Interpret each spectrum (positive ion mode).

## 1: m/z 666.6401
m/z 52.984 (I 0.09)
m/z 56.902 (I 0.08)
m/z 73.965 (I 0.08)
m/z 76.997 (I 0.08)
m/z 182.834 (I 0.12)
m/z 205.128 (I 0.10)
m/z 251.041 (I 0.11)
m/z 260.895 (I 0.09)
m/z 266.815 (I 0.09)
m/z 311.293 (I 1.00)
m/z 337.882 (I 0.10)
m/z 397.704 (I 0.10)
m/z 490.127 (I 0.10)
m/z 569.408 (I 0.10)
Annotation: Ion formula probably C42H84NO4+. Estimated probability 0.79. RT = 12.5 min.
Fragment ions: 311.293 C20H39O2+

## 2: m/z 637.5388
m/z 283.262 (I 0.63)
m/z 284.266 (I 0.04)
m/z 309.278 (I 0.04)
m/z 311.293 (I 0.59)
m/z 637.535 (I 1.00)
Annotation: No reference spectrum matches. Formula candidates: C39H73O6+ (score 0.23, explains 72%); C37H74NaO6+ (score 0.08, explains 72%). RT = 12.5 min

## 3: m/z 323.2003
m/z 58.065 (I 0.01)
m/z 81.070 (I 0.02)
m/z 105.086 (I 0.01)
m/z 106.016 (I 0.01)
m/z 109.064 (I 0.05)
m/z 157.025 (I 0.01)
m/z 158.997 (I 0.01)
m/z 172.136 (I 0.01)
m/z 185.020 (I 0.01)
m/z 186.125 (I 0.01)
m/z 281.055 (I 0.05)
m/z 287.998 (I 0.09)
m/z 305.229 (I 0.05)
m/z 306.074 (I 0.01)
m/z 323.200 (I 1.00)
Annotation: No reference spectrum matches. No formula scored well. Low-mass fragments fit 109.064 C7H9O+, 81.070 C6H9+, 58.065 C3H8N+. RT = 6.8 min

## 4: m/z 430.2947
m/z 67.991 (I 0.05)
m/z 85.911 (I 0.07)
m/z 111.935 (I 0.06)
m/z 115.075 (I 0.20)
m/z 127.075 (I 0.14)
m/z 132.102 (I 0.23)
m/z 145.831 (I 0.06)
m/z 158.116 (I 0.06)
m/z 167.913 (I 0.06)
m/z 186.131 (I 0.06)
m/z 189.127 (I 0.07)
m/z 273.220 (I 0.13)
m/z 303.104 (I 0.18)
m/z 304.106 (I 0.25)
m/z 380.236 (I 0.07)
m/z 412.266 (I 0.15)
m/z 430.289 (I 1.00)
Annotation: Ion formula probably C26H40NO4+. A better scan would help confirm this. RT = 6.8 min

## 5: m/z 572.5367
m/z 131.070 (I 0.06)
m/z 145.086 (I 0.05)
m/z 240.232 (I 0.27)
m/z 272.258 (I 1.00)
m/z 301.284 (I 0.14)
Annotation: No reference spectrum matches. Formula candidates: C33H70N3O4+ (score 0.08, explains 100%). Low-mass fragments fit 145.086 C7H13O3+, 131.070 C6H11O3+. RT = 8.2 min

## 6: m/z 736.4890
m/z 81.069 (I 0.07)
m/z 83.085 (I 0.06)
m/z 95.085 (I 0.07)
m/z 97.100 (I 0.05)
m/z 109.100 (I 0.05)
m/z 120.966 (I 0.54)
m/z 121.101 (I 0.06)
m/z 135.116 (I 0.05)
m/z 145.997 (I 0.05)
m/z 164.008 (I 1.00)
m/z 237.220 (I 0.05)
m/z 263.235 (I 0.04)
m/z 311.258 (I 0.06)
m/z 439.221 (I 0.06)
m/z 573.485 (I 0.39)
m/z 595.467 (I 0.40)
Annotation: C39H72NNaO8P+; most likely C39H72NO8P as [M+Na]+. No structure assigned. Class: Glycerophospholipids. Estimated probability 0.87. RT = 13.9 min.
Fragment ions: 595.467 C37H64NaO4+ (C2H8NO4P lost); 311.258 C19H35O3+; 237.220 C16H29O+; 164.008 C2H8NNaO4P+; 145.997 C2H6NNaO3P+; 135.116 C10H15+; 121.101 C9H13+; 109.100 C8H13+; 97.100 C7H13+; 95.085 C7H11+; 83.085 C6H11+; 81.069 C6H9+

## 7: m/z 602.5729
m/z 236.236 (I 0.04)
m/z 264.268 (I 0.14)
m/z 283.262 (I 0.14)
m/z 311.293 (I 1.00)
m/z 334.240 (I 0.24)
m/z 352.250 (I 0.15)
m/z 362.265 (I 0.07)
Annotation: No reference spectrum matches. Formula candidates: C36H76NO5+ (score 0.61, explains 54%). Top candidate: [M+NH4]+ of C36H72O5. If C36H76NO5+: peaks explained: 311.293 C20H39O2+, 283.262 C18H35O2+, 264.268 C18H34N+, 236.236 C16H30N+. RT = 13.6 min

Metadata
Source given for the study: environmental samples
Mass spectrometer: LTQ Orbitrap Elite
Study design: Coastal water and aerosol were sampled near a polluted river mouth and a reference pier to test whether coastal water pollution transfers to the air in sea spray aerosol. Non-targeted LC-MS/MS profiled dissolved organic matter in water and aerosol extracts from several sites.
Setting: river water (Tijuana River)
Method: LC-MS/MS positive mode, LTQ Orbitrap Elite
Extract: PPL solid-phase extraction
Material: seawater or river water
Latitude and longitude as deposited: 32.55 N, 117.08 W
Site: Tijuana River
Title: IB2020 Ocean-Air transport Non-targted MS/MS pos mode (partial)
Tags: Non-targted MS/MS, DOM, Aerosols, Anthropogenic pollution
